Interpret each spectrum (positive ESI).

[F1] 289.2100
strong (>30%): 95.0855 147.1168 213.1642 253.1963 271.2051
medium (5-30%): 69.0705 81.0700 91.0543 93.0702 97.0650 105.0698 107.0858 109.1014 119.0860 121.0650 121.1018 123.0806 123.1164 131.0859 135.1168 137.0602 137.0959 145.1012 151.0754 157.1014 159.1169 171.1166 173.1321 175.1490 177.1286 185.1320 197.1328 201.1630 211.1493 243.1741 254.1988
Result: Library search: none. No confident formula. Fragments with one fitting formula: 123.1164 C9H15+, 81.0700 C6H9+, 69.0705 C5H9+. RT = 31 s

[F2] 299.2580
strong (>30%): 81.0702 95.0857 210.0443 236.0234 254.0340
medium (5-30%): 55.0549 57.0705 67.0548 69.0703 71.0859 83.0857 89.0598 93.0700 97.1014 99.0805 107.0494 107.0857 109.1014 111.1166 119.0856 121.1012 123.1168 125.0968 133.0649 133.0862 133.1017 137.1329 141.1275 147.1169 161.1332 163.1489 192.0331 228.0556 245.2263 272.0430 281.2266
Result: Likely formula C18H34O3 ([M+H]+, ion C18H35O3+). Estimated probability 0.75. RT = 40 s.
Candidates for C18H34O3 [M+H]+, with the chance of each: FA 18:1+1O, CCCCCCCCC1OC1CCCCCCCC(=O)O, p=10%; 10-Oxooctadecanoic acid, CCCCCCCCC(=O)CCCCCCCCC(=O)O, p=4%; none of these, p=86%
Peak assignments: m/z 55.0549 C4H7+; m/z 57.0705 C4H9+; m/z 67.0548 C5H7+; m/z 69.0703 C5H9+; m/z 71.0859 C5H11+; m/z 81.0702 C6H9+; m/z 83.0857 C6H11+; m/z 93.0700 C7H9+; m/z 95.0857 C7H11+; m/z 97.1014 C7H13+; m/z 99.0805 C6H11O+; m/z 107.0494 C7H7O+; m/z 107.0857 C8H11+; m/z 109.1014 C8H13+; m/z 111.1166 C8H15+; m/z 119.0856 C9H11+; m/z 121.1012 C9H13+; m/z 123.1168 C9H15+; m/z 125.0968 C8H13O+; m/z 133.1017 C10H13+; m/z 137.1329 C10H17+; m/z 141.1275 C9H17O+; m/z 147.1169 C11H15+; m/z 161.1332 C12H17+; m/z 163.1489 C12H19+; m/z 245.2263 C18H29+ (loss of 3 H2O)

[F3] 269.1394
strong (>30%): 81.0702 93.0701 95.0858 105.0333 121.1012 147.1168 209.1172 233.1179 251.1280
medium (5-30%): 67.0549 69.0702 84.9600 91.0544 105.0699 107.0858 109.0649 109.1014 119.0862 123.1167 130.0504 131.0857 133.1011 135.0801 135.1169 136.0625 157.1014 163.1114 173.0960 187.1128 205.1220 215.1077 233.1543 245.0694 247.0266 251.1802 269.1361
Result: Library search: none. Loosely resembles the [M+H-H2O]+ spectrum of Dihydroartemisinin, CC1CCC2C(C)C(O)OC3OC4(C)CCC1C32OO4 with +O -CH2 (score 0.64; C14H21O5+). Ranked ion formulas (unconfirmed): C14H21O5+, score 0.76. If C14H21O5+: main product ions: 251.1280 C14H19O4+, 233.1179 C14H17O3+, 215.1077 C14H15O2+, 209.1172 C12H17O3+, 205.1220 C13H17O2+, 187.1128 C13H15O+, 173.0960 C12H13O+, 163.1114 C11H15O+, 157.1014 C12H13+, 147.1168 C11H15+, 135.1169 C10H15+, 135.0801 C9H11O+, 133.1011 C10H13+, 131.0857 C10H11+, 123.1167 C9H15+, 121.1012 C9H13+, 119.0862 C9H11+, 109.1014 C8H13+, 109.0649 C7H9O+, 107.0858 C8H11+, 105.0699 C8H9+, 105.0333 C7H5O+, 95.0858 C7H11+, 93.0701 C7H9+, 91.0544 C7H7+, 81.0702 C6H9+, 69.0702 C5H9+, 67.0549 C5H7+. Mass differences fit H2O to 251.1280, 2 H2O to 233.1179, C2H4O2 to 209.1172, C6H10O5 to 107.0858. RT = 55 s

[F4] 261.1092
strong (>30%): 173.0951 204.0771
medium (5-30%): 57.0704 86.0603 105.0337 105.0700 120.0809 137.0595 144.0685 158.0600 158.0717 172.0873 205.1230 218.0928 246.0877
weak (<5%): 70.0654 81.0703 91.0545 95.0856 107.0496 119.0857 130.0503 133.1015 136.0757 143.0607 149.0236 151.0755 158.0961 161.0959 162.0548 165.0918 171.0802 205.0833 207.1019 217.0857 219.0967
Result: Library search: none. No confident formula. Fragments with one fitting formula: 105.0700 C8H9+, 86.0603 C4H8NO+, 57.0704 C4H9+. RT = 32 s

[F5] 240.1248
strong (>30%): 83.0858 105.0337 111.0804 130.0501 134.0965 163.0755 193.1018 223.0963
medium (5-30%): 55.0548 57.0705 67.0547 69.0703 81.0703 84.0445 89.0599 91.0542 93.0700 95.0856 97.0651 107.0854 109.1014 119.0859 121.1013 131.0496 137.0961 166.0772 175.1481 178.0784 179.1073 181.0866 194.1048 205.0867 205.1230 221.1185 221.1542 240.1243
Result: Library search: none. No confident formula. Mass differences fit H2O + NH3 to 205.0867. Fragments with one fitting formula: 134.0965 C9H12N+, 130.0501 C5H8NO3+, 121.1013 C9H13+, 119.0859 C9H11+, 109.1014 C8H13+, 107.0854 C8H11+, 97.0651 C6H9O+, 95.0856 C7H11+, 93.0700 C7H9+, 91.0542 C7H7+, 89.0599 C4H9O2+, 84.0445 C4H6NO+, 83.0858 C6H11+, 81.0703 C6H9+, 69.0703 C5H9+, 67.0547 C5H7+, 57.0705 C4H9+, 55.0548 C4H7+. Often a marker: 91.0542 (benzyl or tropylium), 89.0599 (polyethylene glycol unit), 84.0445 (glutamate or glutamine fragment); isomers are possible. RT = 37 s

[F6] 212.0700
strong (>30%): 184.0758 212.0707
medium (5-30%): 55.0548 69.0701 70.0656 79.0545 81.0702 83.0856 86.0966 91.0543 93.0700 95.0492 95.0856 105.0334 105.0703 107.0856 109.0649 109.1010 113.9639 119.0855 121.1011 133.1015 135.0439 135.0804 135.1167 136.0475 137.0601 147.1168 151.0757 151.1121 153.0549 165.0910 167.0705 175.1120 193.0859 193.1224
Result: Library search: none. Ranked ion formulas (unconfirmed): C13H10NO2+, score 0.27. Mass differences fit CO to 184.0758. Fragments with one fitting formula: 153.0549 C8H9O3+, 133.1015 C10H13+, 119.0855 C9H11+, 109.0649 C7H9O+, 105.0703 C8H9+, 95.0492 C6H7O+, 93.0700 C7H9+, 91.0543 C7H7+, 86.0966 C5H12N+, 81.0702 C6H9+, 79.0545 C6H7+, 70.0656 C4H8N+, 69.0701 C5H9+, 55.0548 C4H7+. RT = 54 s

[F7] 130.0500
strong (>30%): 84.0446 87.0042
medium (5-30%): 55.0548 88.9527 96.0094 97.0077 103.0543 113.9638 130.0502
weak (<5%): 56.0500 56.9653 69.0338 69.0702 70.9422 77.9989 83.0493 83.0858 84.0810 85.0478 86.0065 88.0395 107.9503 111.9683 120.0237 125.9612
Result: The ion is C5H8NO3+. Possibly formed in the source. RT = 41 s

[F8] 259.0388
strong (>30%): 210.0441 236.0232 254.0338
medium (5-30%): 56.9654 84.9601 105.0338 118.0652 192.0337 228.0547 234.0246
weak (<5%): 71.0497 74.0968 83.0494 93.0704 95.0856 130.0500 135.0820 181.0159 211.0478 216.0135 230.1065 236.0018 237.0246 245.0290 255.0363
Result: Likely metal adduct ion. Estimated probability 0.66. RT = 37 s

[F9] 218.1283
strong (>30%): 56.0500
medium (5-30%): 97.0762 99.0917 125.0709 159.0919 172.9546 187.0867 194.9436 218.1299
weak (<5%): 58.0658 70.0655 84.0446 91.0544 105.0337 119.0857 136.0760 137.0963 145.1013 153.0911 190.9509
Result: Likely Noramidopyrine, CNc1c(C)n(C)n(-c2ccccc2)c1=O (C12H15N3O, [M+H]+). Class: Azoles. Estimated probability 0.89. RT = 43 s.
Candidates for C12H15N3O [M+H]+, with the chance of each: Noramidopyrine, CNc1c(C)n(C)n(-c2ccccc2)c1=O, p=89%; none of these, p=11%
Peak assignments: m/z 56.0500 C3H6N+; m/z 70.0655 C4H8N+; m/z 97.0762 C5H9N2+; m/z 99.0917 C5H11N2+; m/z 125.0709 C6H9N2O+ (loss of C6H7N); m/z 159.0919 C10H11N2+ (loss of C2H5NO); m/z 187.0867 C11H11N2O+ (loss of CH5N); m/z 218.1299 precursor

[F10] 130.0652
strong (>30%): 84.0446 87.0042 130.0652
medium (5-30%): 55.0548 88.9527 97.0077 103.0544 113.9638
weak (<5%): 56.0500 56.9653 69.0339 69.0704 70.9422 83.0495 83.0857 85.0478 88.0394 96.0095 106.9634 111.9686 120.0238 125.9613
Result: The ion is C9H8N+. This ion alone may not settle the call. Some main peaks are unassigned, so the spectrum may be mixed. RT = 55 s

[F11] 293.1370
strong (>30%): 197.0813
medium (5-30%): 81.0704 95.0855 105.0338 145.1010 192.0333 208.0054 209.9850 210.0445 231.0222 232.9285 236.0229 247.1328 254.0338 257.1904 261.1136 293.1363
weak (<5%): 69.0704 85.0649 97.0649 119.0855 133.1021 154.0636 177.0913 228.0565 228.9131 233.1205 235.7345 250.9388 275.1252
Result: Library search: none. No confident formula. Fragments with one fitting formula: 145.1010 C11H13+, 95.0855 C7H11+, 81.0704 C6H9+. RT = 42 s

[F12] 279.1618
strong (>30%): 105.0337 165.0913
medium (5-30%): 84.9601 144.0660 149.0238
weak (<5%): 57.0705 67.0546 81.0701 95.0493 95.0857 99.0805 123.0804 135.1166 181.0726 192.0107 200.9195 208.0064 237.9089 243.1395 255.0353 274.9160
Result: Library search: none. Ranked ion formulas (unconfirmed): C13H27O4S+, score 0.21. RT = 54 s

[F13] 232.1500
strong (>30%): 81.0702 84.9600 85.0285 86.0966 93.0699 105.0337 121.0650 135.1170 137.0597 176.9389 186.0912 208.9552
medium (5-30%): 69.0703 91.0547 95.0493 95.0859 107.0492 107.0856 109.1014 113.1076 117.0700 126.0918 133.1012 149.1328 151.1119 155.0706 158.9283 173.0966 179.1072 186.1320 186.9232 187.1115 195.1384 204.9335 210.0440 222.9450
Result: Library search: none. No confident formula. Fragments with one fitting formula: 126.0918 C7H12NO+, 113.1076 C6H13N2+, 109.1014 C8H13+, 95.0859 C7H11+, 81.0702 C6H9+, 69.0703 C5H9+. RT = 45 s

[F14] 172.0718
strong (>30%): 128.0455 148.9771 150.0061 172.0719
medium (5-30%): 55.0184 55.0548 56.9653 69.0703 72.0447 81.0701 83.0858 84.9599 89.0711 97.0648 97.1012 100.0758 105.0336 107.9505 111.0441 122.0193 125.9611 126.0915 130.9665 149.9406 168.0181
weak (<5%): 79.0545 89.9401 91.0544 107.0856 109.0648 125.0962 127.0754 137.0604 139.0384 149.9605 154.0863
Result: [M+H]+ of C6H9N3O3; best candidate, uncertain: Metronidazole, Cc1ncc([N+](=O)[O-])n1CCO. RT = 40 s

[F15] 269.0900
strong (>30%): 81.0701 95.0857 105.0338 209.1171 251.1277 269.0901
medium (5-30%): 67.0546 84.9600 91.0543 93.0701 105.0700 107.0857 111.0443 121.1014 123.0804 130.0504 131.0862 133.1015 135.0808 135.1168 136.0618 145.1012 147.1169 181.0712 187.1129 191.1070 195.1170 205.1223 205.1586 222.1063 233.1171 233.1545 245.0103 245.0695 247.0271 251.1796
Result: The ion is C13H14N2NaO3+. Class: Carboxylic acids and derivatives. This ion alone may not settle the call. Estimated probability 0.98. RT = 44 s.
Peak assignments: m/z 67.0546 C5H7+; m/z 81.0701 C6H9+; m/z 91.0543 C7H7+; m/z 93.0701 C7H9+; m/z 95.0857 C7H11+; m/z 105.0338 C7H5O+; m/z 105.0700 C8H9+; m/z 107.0857 C8H11+; m/z 111.0443 C6H7O2+; m/z 121.1014 C9H13+; m/z 123.0804 C8H11O+; m/z 130.0504 C5H8NO3+; m/z 131.0862 C10H11+; m/z 133.1015 C10H13+; m/z 135.0808 C9H11O+; m/z 145.1012 C11H13+; m/z 269.0901 precursor

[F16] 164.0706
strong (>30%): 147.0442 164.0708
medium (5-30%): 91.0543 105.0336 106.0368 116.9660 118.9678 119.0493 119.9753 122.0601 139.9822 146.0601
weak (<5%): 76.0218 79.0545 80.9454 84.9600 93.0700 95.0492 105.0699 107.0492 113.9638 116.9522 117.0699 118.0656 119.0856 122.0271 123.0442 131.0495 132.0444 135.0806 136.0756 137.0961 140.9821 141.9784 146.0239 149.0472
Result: Likely formula C9H9NO2 ([M+H]+, ion C9H10NO2+). Estimated probability 0.71. RT = 34 s.
Peak assignments: m/z 79.0545 C6H7+ (loss of C3H3NO2); m/z 91.0543 C7H7+ (loss of C2H3NO2); m/z 93.0700 C7H9+ (loss of C2HNO2); m/z 95.0492 C6H7O+ (loss of C3H3NO); m/z 105.0336 C7H5O+ (loss of C2H5NO); m/z 105.0699 C8H9+ (loss of CHNO2); m/z 107.0492 C7H7O+ (loss of C2H3NO); m/z 118.0656 C8H8N+ (loss of CH2O2); m/z 119.0493 C8H7O+ (loss of CH3NO); m/z 122.0601 C7H8NO+ (loss of C2H2O); m/z 123.0442 C7H7O2+ (loss of C2H3N); m/z 132.0444 C8H6NO+ (loss of CH4O); m/z 136.0756 C8H10NO+ (loss of CO); m/z 146.0601 C9H8NO+ (loss of H2O); m/z 147.0442 C9H7O2+ (loss of NH3); m/z 164.0708 precursor

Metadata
MS platform: Q Exactive
Method: C18 positive ESI, Q Exactive
Run type: blank
Dataset: Amerindians UrbanizationGradient
MassIVE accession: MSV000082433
